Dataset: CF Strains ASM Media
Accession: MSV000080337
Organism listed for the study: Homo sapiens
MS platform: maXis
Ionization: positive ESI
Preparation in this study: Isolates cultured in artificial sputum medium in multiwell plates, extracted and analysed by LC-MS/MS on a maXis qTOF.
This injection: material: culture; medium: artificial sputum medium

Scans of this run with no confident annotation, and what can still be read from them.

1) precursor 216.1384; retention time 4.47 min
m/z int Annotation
73.973 3
120.045 9 C7H6NO+ (C7H12 lost)
130.065 28 C9H8N+ (C5H10O lost)
134.995 4
137.023 3
141.057 4
143.071 4
156.092 4
158.062 14
159.068 100
160.073 17
172.076 19 C11H10NO+ (C3H8 lost)
173.082 7
183.070 7
184.078 5
185.079 6
186.074 5
216.137 24 C14H18NO+ (precursor)
Annotation: Ion C14H18NO+, likely [M+H]+ of C14H17NO; structure open. A better scan would help confirm this.

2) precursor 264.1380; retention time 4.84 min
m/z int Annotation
101.998 9
105.032 12
105.070 14 C8H9+
109.061 9
123.115 9
130.065 32 C9H8N+
154.951 9
159.068 28
160.073 11
162.057 10
169.082 9
172.076 100 C11H10NO+ (C7H8 lost)
173.084 20
177.043 10
178.045 9
186.095 15
187.094 9
264.141 68 C18H18NO+ (precursor)
Annotation: Ion formula probably C18H18NO+.

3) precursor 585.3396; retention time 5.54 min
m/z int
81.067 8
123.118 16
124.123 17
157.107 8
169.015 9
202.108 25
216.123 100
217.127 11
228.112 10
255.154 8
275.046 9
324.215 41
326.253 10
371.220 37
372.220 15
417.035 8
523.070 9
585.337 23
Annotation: No confident formula. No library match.

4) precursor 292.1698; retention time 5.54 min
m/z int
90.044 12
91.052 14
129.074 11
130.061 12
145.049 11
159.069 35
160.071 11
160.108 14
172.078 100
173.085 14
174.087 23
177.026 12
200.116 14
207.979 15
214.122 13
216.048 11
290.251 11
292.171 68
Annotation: Ion formula probably C20H22NO+. Some main peaks are unassigned, so the spectrum may be mixed.

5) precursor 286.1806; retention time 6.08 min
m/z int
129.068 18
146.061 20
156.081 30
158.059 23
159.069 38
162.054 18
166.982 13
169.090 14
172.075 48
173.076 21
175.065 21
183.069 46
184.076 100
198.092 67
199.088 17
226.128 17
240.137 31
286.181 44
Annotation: Ranked ion formulas (unconfirmed): C18H24NO2+, score 0.77. The first would be C18H23NO2 as [M+H]+. If C18H24NO2+: assigned ions: 240.137 C16H18NO+, 198.092 C13H12NO+, 184.076 C12H10NO+, 172.075 C11H10NO+, 162.054 C9H8NO2+, 158.059 C10H8NO+, 156.081 C11H10N+, 146.061 C9H8NO+. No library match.

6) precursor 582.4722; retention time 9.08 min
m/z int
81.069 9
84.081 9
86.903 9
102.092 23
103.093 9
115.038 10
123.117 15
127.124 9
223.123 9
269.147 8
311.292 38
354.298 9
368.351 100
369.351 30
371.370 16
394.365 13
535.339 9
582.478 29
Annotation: Fragments with one fitting formula: 127.124 C7H15N2+, 123.117 C9H15+, 102.092 C5H12NO+, 84.081 C5H10N+. No confident formula. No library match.

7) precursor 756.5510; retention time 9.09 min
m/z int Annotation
104.115 6
109.099 8
111.972 5
146.980 13
148.982 6
165.002 6
184.074 100
191.068 6
231.215 6
235.097 6 C13H15O4+
367.172 7
395.277 21 C23H39O5+
475.057 6
551.513 14
573.492 10
697.474 16
698.480 7
756.549 8 C42H79NO8P+ (precursor)
Annotation: Ion C42H79NO8P+, likely [M+H]+ of C42H78NO8P; structure open.

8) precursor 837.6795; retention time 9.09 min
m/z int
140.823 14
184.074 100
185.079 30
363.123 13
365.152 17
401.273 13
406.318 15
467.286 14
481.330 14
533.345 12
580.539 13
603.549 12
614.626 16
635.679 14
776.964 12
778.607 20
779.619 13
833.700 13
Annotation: Neutral losses: C3H9N to 778.607. No confident formula. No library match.

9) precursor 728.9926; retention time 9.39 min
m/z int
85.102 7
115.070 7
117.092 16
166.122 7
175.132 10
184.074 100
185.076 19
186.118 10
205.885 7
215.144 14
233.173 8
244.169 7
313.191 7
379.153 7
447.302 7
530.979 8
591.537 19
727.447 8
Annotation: Fragments with one fitting formula: 117.092 C6H13O2+, 85.102 C6H13+. No confident formula. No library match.

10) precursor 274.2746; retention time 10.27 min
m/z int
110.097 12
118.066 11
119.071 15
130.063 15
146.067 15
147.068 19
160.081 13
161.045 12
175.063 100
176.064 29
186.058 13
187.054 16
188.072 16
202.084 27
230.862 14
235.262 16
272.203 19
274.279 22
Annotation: Ion formula probably C16H36NO2+. Some main peaks are unassigned, so the spectrum may be mixed.
